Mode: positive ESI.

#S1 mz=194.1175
58.0659	161	C3H8N+
107.0490	26	C7H7O+
135.0440	546	C8H7O2+
136.0474	26
188.9244	27
194.1174	999	C11H16NO2+ (precursor)
ID: Tentatively (4-carboxyphenyl)methyl-trimethylazanium, C[N+](C)(C)Cc1ccc(C(=O)O)cc1 (C11H16NO2, [M]+). (p = 0.58). Observed at 0.0 min.
Structure candidates for C11H16NO2 [M]+, most likely first: 0.58 (4-carboxyphenyl)methyl-trimethylazanium, C[N+](C)(C)Cc1ccc(C(=O)O)cc1; 0.06 (3-carboxyphenyl)methyl-trimethylazanium, C[N+](C)(C)Cc1cccc(C(=O)O)c1; 0.36 other

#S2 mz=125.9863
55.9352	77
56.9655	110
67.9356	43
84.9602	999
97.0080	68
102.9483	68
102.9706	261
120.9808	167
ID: Reads as inorganic or metal-containing ion. (p = 0.80). Observed at 0.1 min.

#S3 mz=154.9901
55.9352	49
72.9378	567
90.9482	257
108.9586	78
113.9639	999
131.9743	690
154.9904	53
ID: Reads as inorganic or metal-containing ion. (p = 0.80). Observed at 0.2 min.

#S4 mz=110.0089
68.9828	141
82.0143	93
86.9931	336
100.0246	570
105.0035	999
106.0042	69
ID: Likely magnesium adduct ion: MgC3H4NO2+. (p = 0.96). Observed at 0.2 min.

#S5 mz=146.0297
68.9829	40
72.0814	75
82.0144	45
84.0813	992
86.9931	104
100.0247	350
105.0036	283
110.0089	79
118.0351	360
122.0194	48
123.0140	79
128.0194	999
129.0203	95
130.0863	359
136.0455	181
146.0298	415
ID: Likely magnesium adduct ion: MgC3H8NO4+. (p = 0.67). Observed at 0.2 min.

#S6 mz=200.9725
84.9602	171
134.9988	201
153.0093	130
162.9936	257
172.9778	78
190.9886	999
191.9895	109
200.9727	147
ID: Likely calcium adduct ion: CaC8H3NO3+. (p = 0.93). Observed at 0.2 min.

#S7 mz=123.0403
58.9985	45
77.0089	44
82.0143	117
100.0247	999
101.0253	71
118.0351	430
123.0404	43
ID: Likely magnesium adduct ion: MgC4H7N2O+. (p = 0.89). Observed at 0.2 min.

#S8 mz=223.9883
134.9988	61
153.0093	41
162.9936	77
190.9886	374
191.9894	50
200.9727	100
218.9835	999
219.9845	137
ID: Reads as metal adduct ion. (p = 0.58). Observed at 0.2 min.

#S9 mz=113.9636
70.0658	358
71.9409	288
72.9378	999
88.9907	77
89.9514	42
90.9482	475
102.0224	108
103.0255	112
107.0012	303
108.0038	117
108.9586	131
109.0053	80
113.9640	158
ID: Likely iron adduct ion: FeC2H4NO+. A better scan would help confirm this. (p = 0.95). Observed at 0.2 min.

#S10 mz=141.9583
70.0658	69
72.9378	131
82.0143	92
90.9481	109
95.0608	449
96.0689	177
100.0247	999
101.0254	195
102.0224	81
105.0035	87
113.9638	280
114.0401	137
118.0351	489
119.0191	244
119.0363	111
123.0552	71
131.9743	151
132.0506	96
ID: Reads as inorganic or metal-containing ion. A better scan would help confirm this. (p = 0.66). Observed at 0.2 min.

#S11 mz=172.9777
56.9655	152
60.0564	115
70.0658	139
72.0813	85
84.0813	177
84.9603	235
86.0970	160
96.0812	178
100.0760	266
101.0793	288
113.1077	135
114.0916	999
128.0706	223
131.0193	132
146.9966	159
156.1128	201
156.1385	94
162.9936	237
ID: Reads as inorganic or metal-containing ion. A better scan would help confirm this. (p = 0.62). Observed at 0.2 min.

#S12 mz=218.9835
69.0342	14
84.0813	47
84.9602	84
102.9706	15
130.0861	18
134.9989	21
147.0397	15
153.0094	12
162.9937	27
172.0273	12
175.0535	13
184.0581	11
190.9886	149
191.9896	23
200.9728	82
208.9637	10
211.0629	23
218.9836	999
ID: Reads as inorganic or metal-containing ion. A better scan would help confirm this. (p = 0.78). Observed at 0.2 min.

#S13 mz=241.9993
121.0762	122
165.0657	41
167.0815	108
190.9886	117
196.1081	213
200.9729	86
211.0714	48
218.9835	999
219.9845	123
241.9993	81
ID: Reads as inorganic or metal-containing ion. A better scan would help confirm this. (p = 0.77). Observed at 0.2 min.

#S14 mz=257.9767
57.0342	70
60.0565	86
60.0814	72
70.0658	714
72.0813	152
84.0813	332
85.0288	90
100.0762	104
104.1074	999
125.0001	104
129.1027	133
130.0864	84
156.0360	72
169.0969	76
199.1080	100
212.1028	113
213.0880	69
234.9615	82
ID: Reads as inorganic or metal-containing ion. A better scan would help confirm this. (p = 0.78). Observed at 0.3 min.

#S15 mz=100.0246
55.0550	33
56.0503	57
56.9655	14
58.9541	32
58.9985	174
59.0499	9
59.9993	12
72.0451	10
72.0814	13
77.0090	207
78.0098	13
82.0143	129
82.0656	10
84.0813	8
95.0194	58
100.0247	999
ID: Likely magnesium adduct ion: MgC2H6NO2+. A better scan would help confirm this. (p = 0.86). Observed at 0.3 min.

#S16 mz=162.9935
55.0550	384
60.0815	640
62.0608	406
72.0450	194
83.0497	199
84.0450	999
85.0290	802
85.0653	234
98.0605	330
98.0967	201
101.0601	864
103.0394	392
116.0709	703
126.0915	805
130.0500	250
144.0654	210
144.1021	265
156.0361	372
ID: By mass alone: 85.0290 C4H5O2+. Commonly read as 85.0290 (the acylcarnitine marker), though other structures fit. Observed at 0.3 min.

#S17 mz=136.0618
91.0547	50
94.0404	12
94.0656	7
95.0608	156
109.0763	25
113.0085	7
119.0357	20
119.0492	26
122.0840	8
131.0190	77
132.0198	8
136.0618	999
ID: Ion formula C5H6N5+; adduct and structure open. Observed at 0.3 min.

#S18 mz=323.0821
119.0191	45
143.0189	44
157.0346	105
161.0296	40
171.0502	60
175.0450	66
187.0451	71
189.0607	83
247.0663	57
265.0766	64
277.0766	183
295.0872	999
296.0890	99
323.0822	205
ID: Mass differences fit CO to 295.0872, CH2O2 to 277.0766. Observed at 0.3 min.

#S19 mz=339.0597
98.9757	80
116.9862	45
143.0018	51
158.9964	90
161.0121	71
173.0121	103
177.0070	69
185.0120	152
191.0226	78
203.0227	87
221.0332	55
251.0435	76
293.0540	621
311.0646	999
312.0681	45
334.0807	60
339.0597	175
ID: Reads as metal adduct ion. (p = 0.72). Observed at 0.3 min.

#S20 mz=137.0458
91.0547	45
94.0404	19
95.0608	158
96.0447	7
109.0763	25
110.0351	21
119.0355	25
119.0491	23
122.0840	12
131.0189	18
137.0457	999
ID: Ion formula C5H5N4O+; adduct and structure open. Observed at 0.3 min.

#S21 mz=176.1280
55.0550	148	C4H7+
58.0659	180	C3H8N+
59.0498	27	C3H7O+
70.0658	104	C4H8N+
72.0814	35	C4H10N+
76.0763	177	C3H10NO+
82.0657	46	C5H8N+
83.0497	102	C5H7O+
101.0601	436	C5H9O2+
112.1123	236	C7H14N+
113.0712	28
115.0868	33
116.0708	38	C5H10NO2+
140.1069	616	C8H14NO+
141.1105	28
158.1174	210	C8H16NO2+
159.0760	41
176.1279	999	C8H18NO3+ (precursor)
ID: Tentatively 5-(2-hydroxypropylamino)pentanoic acid, CC(O)CNCCCCC(=O)O (C8H17NO3, [M+H]+). (p = 0.65). Observed at 0.4 min.
Structure candidates for C8H17NO3 [M+H]+, most likely first: 0.65 5-(2-hydroxypropylamino)pentanoic acid, CC(O)CNCCCCC(=O)O; 0.35 other

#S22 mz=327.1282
69.0342	548	C4H5O+
81.0341	291	C5H5O+
83.0497	267	C5H7O+
85.0289	529	C4H5O2+
95.0496	132	C6H7O+
97.0289	240	C5H5O2+
99.0445	316	C5H7O2+
109.0287	274	C6H5O2+
111.0442	414	C6H7O2+
115.0391	152	C5H7O3+
117.0547	121	C5H9O3+
127.0391	999	C6H7O3+
129.0547	469	C6H9O3+
145.0497	138	C6H9O4+
147.0648	218	C6H11O4+
165.0759	196	C6H13O5+
183.0862	116	C6H15O6+
238.1187	118
ID: Ion formula C12H23O10+; adduct and structure open. Class: Fatty Acyls. (p = 1.00). Observed at 0.4 min.
Structure candidates for C12H24O11 [M+H-H2O]+, most likely first: 0.28 maltitol, OCC(O)C(O)C(OC1OC(CO)C(O)C(O)C1O)C(O)CO; 0.03 alpha-Galf-(1->2)-Gal-OH, OCC(O)C(O)C(O)C(CO)OC1OC(C(O)CO)C(O)C1O; 0.69 other

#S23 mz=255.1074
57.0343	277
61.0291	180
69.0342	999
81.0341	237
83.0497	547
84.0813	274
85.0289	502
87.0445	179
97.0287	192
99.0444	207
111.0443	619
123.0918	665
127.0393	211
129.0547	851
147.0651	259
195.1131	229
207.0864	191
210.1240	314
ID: By mass alone: 123.0918 C7H11N2+, 87.0445 C4H7O2+, 85.0289 C4H5O2+, 84.0813 C5H10N+, 83.0497 C5H7O+, 81.0341 C5H5O+, 69.0342 C4H5O+, 61.0291 C2H5O2+, 57.0343 C3H5O+. Commonly read as 84.0813 (lysine or pipecolate immonium), though other structures fit. Observed at 0.4 min.

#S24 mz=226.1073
55.0550	249	C4H7+
59.0499	41	C3H7O+
80.0501	83	C5H6N+
83.0497	134	C5H7O+
84.0812	59	C5H10N+
101.0601	600	C5H9O2+
108.0447	396	C6H6NO+
109.0765	81
123.0918	116
126.0551	999	C6H8NO2+
135.0916	76
153.1023	55
179.1177	199
181.0974	67
181.1333	105
198.0871	58
208.0960	115
226.1073	907	C11H16NO4+ (precursor)
ID: Ion C11H16NO4+, likely [M+H]+ of C11H15NO4; structure open. (p = 0.79). Observed at 0.4 min.
Structure candidates for C11H15NO4 [M+H]+, most likely first: 0.24 5-(3-hydroxy-2-methyl-4-oxo-1-pyridinyl)pentanoic acid, Cc1c(O)c(=O)ccn1CCCCC(=O)O; 0.76 other

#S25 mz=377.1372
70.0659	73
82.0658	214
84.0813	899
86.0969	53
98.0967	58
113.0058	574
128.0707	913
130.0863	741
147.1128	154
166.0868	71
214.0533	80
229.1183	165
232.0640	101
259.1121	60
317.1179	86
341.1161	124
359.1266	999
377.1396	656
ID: Formula candidates: C15H25N2O7S+, score 0.78. Top candidate: [M+H]+ of C15H24N2O7S. Assuming C15H25N2O7S+: fragments: 359.1266 C15H23N2O6S+, 341.1161 C15H21N2O5S+, 317.1179 C13H21N2O5S+, 259.1121 C11H19N2O3S+, 232.0640 C9H14NO4S+, 229.1183 C10H17N2O4+, 214.0533 C9H12NO3S+, 166.0868 C9H12NO2+, 147.1128 C6H15N2O2+, 130.0863 C6H12NO2+, 128.0707 C6H10NO2+, 113.0058 C5H5OS+, 98.0967 C6H12N+, 86.0969 C5H12N+, 84.0813 C5H10N+, 82.0658 C5H8N+, 70.0659 C4H8N+. Mass differences fit H2O to 359.1266, 2 H2O to 341.1161. Observed at 0.4 min.

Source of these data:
Sample origin: Rattus norvegicus
Mass spectrometer: Q Exactive
Preparation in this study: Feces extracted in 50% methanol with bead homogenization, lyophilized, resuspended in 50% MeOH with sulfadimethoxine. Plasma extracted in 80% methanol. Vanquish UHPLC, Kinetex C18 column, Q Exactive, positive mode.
Strain: Sprague Dawley
Extract: methanol-water methanol-water (1:1)
Method: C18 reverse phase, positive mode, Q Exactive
Material: feces
Time: time point 2
Treatment: prebiotic diet (GOS and polydextrose)
Latitude and longitude as deposited: 42.06 N, 87.67 W
Data set: ONR Primary - Stool and Plasma
